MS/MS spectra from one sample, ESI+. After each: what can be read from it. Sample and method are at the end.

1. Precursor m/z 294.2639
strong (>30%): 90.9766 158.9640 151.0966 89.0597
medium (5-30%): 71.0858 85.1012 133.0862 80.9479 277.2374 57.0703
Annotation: Ion C15H36NO4+, likely [M+NH4]+ of C15H32O4; structure open. Much of the strong signal is not assigned to this ion. Elutes at 304 s.

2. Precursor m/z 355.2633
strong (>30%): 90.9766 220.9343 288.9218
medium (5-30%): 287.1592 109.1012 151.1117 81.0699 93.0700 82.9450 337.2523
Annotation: Tentative composition C24H35O2+. A better scan would help confirm this. Much of the strong signal is not assigned to this ion. Elutes at 305 s.

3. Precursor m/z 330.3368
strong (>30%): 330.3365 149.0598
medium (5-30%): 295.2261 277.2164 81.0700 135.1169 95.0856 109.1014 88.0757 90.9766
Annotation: Ion C20H44NO2+, likely [M+NH4]+ of C20H40O2; structure open. Elutes at 307 s.

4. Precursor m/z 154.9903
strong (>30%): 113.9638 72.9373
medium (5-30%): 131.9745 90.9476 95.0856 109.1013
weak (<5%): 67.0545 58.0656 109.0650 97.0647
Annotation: Likely inorganic or metal-containing ion. Confidence 0.80. Elutes at 308 s.

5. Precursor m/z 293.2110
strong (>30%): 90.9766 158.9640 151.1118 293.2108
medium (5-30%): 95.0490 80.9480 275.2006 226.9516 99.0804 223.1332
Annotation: Composition C18H29O3+; not identified further. A better scan would help confirm this. Much of the strong signal is not assigned to this ion. Elutes at 311 s.

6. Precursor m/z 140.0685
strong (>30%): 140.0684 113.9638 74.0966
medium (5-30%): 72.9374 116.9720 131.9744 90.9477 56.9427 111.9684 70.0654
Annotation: Low-mass fragments fit 70.0654 C4H8N+. Elutes at 312 s.

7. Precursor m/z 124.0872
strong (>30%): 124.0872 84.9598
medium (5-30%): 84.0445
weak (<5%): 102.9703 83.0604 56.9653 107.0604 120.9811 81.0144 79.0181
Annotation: Tentative composition C6H10N3+. This spectrum alone may not be enough to confirm it. Elutes at 313 s.

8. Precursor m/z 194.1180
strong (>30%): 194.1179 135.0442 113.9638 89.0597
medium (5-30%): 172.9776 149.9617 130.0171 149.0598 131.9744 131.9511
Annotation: Tentative composition C11H16NO2+. A better scan would help confirm this. Elutes at 314 s.

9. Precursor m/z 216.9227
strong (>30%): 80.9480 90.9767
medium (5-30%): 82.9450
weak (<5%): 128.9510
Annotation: Likely salt cluster ion: C2O2ClF3Na3+. Confidence 0.97. Elutes at 314 s.

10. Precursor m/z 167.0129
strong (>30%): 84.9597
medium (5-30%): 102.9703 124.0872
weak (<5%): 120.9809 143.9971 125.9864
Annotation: Likely calcium adduct ion: CaC5H7N2O2+. Confidence 0.89. Elutes at 315 s.

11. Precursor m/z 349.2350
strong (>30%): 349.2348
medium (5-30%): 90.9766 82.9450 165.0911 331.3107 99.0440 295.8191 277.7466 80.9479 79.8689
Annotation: Composition C19H34NaO4+; not identified further. This ion alone may not settle the call. Elutes at 319 s.

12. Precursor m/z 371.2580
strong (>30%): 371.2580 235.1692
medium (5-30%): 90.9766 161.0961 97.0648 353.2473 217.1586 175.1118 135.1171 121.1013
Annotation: Likely 3-oxochola-4,6-dien-24-oate, CC(CCC(=O)O)C1CCC2C3C=CC4=CC(=O)CCC4(C)C3CCC12C (C24H34O3, [M+H]+). Likely class: Steroids and steroid derivatives. Confidence 0.86. Elutes at 321 s.
Peak assignments: 371.2580: C24H35O3+ precursor; 353.2473: C24H33O2+; 235.1692: C15H23O2+; 217.1586: C15H21O+; 175.1118: C12H15O+; 161.0961: C11H13O+; 135.1171: C10H15+; 121.1013: C9H13+; 97.0648: C6H9O+
Candidates for C24H34O3 [M+H]+, with the chance of each: 3-oxochola-4,6-dien-24-oate, CC(CCC(=O)O)C1CCC2C3C=CC4=CC(=O)CCC4(C)C3CCC12C: 0.86; C=CCC1CC2=CC(=O)CCC2(C)C2CCC3(C)C(CC(=O)O)CCC3C12: 0.03; none of these: 0.11

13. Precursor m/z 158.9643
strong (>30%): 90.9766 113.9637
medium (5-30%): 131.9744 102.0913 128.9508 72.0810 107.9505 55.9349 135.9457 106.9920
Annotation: Likely inorganic or metal-containing ion. A better scan would help confirm this. Confidence 0.78. Elutes at 322 s.

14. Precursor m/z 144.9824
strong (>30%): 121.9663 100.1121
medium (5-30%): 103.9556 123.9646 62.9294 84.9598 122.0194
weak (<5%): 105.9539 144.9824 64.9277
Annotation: Likely inorganic or metal-containing ion. Confidence 0.80. Elutes at 323 s.

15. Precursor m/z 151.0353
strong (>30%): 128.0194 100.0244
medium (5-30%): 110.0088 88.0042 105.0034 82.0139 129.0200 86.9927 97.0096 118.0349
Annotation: Likely magnesium adduct ion: MgC5H7N2O2+. Confidence 0.79. Elutes at 324 s.

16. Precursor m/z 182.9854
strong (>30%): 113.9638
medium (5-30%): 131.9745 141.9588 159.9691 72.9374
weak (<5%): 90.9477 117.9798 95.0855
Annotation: Likely inorganic or metal-containing ion. Confidence 0.80. Elutes at 324 s.

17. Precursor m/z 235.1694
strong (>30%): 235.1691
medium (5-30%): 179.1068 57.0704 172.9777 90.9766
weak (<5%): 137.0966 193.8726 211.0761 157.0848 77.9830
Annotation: Likely 3,5-Ditert-butyl-4-hydroxybenzaldehyde, CC(C)(C)c1cc(C=O)cc(C(C)(C)C)c1O (C15H22O2, [M+H]+). Confidence 0.81. Elutes at 327 s.
Peak assignments: 235.1691: C15H23O2+ precursor; 179.1068: C11H15O2+; 137.0966: C9H13O+; 57.0704: C4H9+
Candidates for C15H22O2 [M+H]+, with the chance of each: 3,5-Ditert-butyl-4-hydroxybenzaldehyde, CC(C)(C)c1cc(C=O)cc(C(C)(C)C)c1O: 0.81; 3,5-Di-tert-butylsalicylaldehyde, CC(C)(C)c1cc(C=O)c(O)c(C(C)(C)C)c1: 0.08; none of these: 0.11

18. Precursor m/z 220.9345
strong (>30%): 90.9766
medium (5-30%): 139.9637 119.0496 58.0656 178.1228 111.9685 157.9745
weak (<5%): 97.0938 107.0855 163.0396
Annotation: Likely inorganic or metal-containing ion. Confidence 0.80. Elutes at 327 s.

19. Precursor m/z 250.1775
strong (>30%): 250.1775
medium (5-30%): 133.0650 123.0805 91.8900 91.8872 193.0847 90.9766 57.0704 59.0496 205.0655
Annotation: Composition C13H25NNaO2+; not identified further. This ion alone may not settle the call. Elutes at 327 s.

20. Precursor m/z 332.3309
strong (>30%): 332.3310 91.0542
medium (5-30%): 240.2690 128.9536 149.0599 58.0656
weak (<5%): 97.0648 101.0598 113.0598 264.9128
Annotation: Composition C23H42N+; not identified further. Likely class: Benzene and substituted derivatives. A better scan would help confirm this. Confidence 0.93. Elutes at 328 s.
Peak assignments: 332.3310: C23H42N+ precursor; 240.2690: C16H34N+; 91.0542: C7H7+; 58.0656: C3H8N+

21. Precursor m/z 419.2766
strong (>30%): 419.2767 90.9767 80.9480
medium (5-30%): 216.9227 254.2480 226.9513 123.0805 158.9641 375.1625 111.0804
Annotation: Tentative composition C23H40NaO5+. A better scan would help confirm this. Much of the strong signal is not assigned to this ion. Elutes at 329 s.

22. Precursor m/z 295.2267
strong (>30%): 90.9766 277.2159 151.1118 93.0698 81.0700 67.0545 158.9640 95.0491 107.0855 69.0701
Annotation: Ion C18H31O3+, likely [M+H]+ of C18H30O3; structure open. Confidence 0.82. Elutes at 337 s.
Peak assignments: 277.2159: C18H29O2+; 151.1118: C10H15O+; 107.0855: C8H11+; 95.0491: C6H7O+; 93.0698: C7H9+; 81.0700: C6H9+; 69.0701: C5H9+; 67.0545: C5H7+

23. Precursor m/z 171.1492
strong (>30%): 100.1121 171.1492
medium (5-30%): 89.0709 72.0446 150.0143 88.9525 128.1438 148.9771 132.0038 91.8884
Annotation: Ion C9H19N2O+, likely [M+H]+ of C9H18N2O; structure open. Confidence 0.83. Elutes at 338 s.
Peak assignments: 171.1492: C9H19N2O+ precursor; 128.1438: C8H18N+; 100.1121: C6H14N+; 89.0709: C3H9N2O+; 72.0446: C3H6NO+

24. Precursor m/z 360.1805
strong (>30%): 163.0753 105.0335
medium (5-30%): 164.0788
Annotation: [M+NH4]+ of C20H22O5; best candidate, uncertain: Di(propylene glycol) dibenzoate, CC(COCC(C)OC(=O)c1ccccc1)OC(=O)c1ccccc1. Likely class: Benzene and substituted derivatives. Confidence 0.63. Elutes at 339 s.
Peak assignments: 163.0753: C10H11O2+; 105.0335: C7H5O+
Candidates for C20H22O5 [M+NH4]+, with the chance of each: Di(propylene glycol) dibenzoate, CC(COCC(C)OC(=O)c1ccccc1)OC(=O)c1ccccc1: 0.63; 2-(2-benzoyloxypropoxy)propyl benzoate, CC(COC(=O)c1ccccc1)OCC(C)OC(=O)c1ccccc1: 0.14; 2-(1-benzoyloxypropan-2-yloxy)propyl benzoate, CC(COC(=O)c1ccccc1)OC(C)COC(=O)c1ccccc1: 0.06; 3-(3-benzoyloxypropoxy)propyl benzoate, O=C(OCCCOCCCOC(=O)c1ccccc1)c1ccccc1: 0.04; none of these: 0.13

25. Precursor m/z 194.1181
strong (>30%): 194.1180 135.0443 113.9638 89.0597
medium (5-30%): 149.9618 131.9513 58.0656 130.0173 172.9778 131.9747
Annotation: Tentative composition C11H16NO2+. A better scan would help confirm this. Elutes at 340 s.

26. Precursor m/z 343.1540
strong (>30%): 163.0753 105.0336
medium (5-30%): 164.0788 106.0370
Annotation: [M+H]+ of C20H22O5; best candidate, uncertain: Di(propylene glycol) dibenzoate, CC(COCC(C)OC(=O)c1ccccc1)OC(=O)c1ccccc1. Likely class: Benzene and substituted derivatives. Confidence 0.61. Elutes at 341 s.
Peak assignments: 163.0753: C10H11O2+; 105.0336: C7H5O+
Candidates for C20H22O5 [M+H]+, with the chance of each: Di(propylene glycol) dibenzoate, CC(COCC(C)OC(=O)c1ccccc1)OC(=O)c1ccccc1: 0.61; 2-(2-benzoyloxypropoxy)propyl benzoate, CC(COC(=O)c1ccccc1)OCC(C)OC(=O)c1ccccc1: 0.11; 3-(3-benzoyloxypropoxy)propyl benzoate, O=C(OCCCOCCCOC(=O)c1ccccc1)c1ccccc1: 0.10; 2-(1-benzoyloxypropan-2-yloxy)propyl benzoate, CC(COC(=O)c1ccccc1)OC(C)COC(=O)c1ccccc1: 0.09; none of these: 0.09

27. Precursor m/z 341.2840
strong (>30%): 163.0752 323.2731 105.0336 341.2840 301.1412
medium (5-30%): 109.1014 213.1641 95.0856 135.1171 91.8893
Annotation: Tentative composition C24H37O+. Confidence 0.74. Elutes at 345 s.
Peak assignments: 341.2840: C24H37O+ precursor; 323.2731: C24H35+; 213.1641: C16H21+; 135.1171: C10H15+; 109.1014: C8H13+; 105.0336: C7H5O+; 95.0856: C7H11+
Candidates for C24H36O [M+H]+, with the chance of each: C#CCC(C)C1CCC2C3CC=C4CC(O)CCC4(C)C3CCC12C: 0.17; none of these: 0.83

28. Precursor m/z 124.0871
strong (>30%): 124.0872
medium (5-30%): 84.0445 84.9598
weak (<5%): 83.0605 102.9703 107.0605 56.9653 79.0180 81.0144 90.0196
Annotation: Tentative composition C6H10N3+. This spectrum alone may not be enough to confirm it. Elutes at 346 s.

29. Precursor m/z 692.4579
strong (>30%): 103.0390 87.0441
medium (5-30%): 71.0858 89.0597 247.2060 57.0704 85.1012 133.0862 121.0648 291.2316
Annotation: [M+NH4]+ of C35H62O12; a weak lead is CCCCCCCCCc1ccc(OCCOCCOCCOCCOCCOCCOCCOCCOCCOCC(=O)O)cc1 or something close to it. Confidence 0.53. Elutes at 349 s.
Peak assignments: 291.2316: C19H31O2+; 247.2060: C17H27O+; 133.0862: C6H13O3+; 121.0648: C8H9O+; 103.0390: C4H7O3+; 89.0597: C4H9O2+; 87.0441: C4H7O2+; 85.1012: C6H13+; 71.0858: C5H11+; 57.0704: C4H9+
Candidates for C35H62O12 [M+NH4]+, with the chance of each: CCCCCCCCCc1ccc(OCCOCCOCCOCCOCCOCCOCCOCCOCCOCC(=O)O)cc1: 0.42; CCC(C)CCC(CC)c1ccc(OCCOCCOCCOCCOCCOCCOCCOCCOCCOCC(=O)O)cc1: 0.06; none of these: 0.52

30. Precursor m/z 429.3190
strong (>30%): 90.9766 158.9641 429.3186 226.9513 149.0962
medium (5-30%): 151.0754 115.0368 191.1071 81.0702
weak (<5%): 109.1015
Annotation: Tentative composition C22H46NaO6+. A better scan would help confirm this. Much of the strong signal is not assigned to this ion. Elutes at 349 s.

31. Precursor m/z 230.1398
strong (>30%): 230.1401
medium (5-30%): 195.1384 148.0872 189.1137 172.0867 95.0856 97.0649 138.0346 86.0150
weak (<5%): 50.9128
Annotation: Tentative composition C12H16N5+. This ion alone may not settle the call. Confidence 0.67. Elutes at 350 s.
Peak assignments: 230.1401: C12H16N5+ precursor; 189.1137: C10H13N4+; 172.0867: C10H10N3+; 148.0872: C8H10N3+; 95.0856: C7H11+

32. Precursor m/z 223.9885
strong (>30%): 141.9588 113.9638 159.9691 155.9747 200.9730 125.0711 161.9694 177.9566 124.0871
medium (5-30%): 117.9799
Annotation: Likely inorganic or metal-containing ion. Confidence 0.80. Elutes at 351 s.

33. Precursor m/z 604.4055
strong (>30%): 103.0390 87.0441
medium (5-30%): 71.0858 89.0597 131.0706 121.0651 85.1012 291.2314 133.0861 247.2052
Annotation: [M+NH4]+ of C31H54O10; a weak lead is CCCCCCCCCc1ccc(OCCOCCOCCOCCOCCOCCOCCOCC(=O)O)cc1 or something close to it. Likely class: Phenol ethers. Confidence 0.52. Elutes at 351 s.
Peak assignments: 291.2314: C19H31O2+; 247.2052: C17H27O+; 133.0861: C6H13O3+; 131.0706: C6H11O3+; 121.0651: C8H9O+; 103.0390: C4H7O3+; 89.0597: C4H9O2+; 87.0441: C4H7O2+; 85.1012: C6H13+; 71.0858: C5H11+
Candidates for C31H54O10 [M+NH4]+, with the chance of each: CCCCCCCCCc1ccc(OCCOCCOCCOCCOCCOCCOCCOCC(=O)O)cc1: 0.39; CCC(C)CCC(CC)c1ccc(OCCOCCOCCOCCOCCOCCOCCOCC(=O)O)cc1: 0.05; CCCCCCC(C)(C)c1ccc(OCCOCCOCCOCCOCCOCCOCCOCC(=O)O)cc1 (in silico): 0.03; none of these: 0.53

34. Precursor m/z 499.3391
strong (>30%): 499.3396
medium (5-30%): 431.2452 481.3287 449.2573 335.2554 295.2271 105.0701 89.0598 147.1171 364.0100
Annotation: Tentative composition C29H48NaO5+. This ion alone may not settle the call. Elutes at 352 s.

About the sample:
Organism or sample type: Homo sapiens
Acquired on: Q Exactive
Clinical group: schizophrenia
Method: positive mode, Q Exactive
Material: stool
Dataset: Schizophrenia and aging study
Tags: Metabolomics, Stool, LC/MS
